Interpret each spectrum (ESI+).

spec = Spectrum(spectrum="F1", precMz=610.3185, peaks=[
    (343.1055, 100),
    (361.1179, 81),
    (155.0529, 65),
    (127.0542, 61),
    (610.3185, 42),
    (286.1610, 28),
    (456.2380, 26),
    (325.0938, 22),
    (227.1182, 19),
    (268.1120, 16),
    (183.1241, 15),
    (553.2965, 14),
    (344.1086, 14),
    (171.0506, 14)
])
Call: Low-mass fragments fit 127.0542 C10H7+. RT = 112 s

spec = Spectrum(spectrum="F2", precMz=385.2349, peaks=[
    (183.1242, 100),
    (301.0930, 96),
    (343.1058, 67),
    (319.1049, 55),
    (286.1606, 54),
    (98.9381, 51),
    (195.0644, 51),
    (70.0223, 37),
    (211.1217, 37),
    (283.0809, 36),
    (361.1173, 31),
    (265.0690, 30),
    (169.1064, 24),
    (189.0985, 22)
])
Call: No confident match or formula. RT = 116 s

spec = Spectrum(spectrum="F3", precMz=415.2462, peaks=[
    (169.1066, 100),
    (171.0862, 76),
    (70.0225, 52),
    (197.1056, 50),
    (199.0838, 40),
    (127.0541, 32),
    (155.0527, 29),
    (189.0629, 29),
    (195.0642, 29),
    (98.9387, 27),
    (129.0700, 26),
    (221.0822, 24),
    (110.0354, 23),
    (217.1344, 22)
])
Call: Low-mass fragments fit 127.0541 C10H7+. RT = 120 s

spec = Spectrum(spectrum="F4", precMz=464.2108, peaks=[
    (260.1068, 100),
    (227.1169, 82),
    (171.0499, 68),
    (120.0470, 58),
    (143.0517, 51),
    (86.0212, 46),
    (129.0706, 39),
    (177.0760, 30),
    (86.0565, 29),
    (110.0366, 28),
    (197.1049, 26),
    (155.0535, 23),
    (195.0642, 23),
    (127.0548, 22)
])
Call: Low-mass fragments fit 127.0548 C10H7+. RT = 120 s

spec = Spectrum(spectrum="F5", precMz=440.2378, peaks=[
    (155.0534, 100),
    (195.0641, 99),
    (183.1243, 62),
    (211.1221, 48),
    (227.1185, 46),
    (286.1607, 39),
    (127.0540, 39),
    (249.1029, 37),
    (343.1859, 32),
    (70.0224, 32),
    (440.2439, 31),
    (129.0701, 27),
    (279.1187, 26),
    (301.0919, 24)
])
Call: Low-mass fragments fit 127.0540 C10H7+. RT = 122 s

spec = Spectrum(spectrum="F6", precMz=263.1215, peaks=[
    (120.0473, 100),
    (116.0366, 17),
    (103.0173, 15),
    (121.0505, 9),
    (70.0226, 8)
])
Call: Candidate ion formulas, none certain: C14H19N2OS+ (48% of fragment height). RT = 122 s

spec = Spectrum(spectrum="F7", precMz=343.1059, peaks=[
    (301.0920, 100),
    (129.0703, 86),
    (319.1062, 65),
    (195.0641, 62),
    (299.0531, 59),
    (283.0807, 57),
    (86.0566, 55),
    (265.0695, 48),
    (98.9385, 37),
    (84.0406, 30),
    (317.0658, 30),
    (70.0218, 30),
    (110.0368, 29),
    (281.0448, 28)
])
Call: No confident match or formula. RT = 123 s

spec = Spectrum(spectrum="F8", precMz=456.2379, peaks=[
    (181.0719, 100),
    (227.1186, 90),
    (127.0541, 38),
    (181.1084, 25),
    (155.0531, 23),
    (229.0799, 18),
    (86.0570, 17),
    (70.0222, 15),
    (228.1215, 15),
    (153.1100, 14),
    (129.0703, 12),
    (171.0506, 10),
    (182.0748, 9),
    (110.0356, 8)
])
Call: Low-mass fragments fit 127.0541 C10H7+. RT = 128 s

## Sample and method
Species: Paenibacillus
MS platform: impact HD
Material: bacterial culture extract
Time: 96 h
Treatment: coffee extract
Medium: Nutrient Broth
Dataset: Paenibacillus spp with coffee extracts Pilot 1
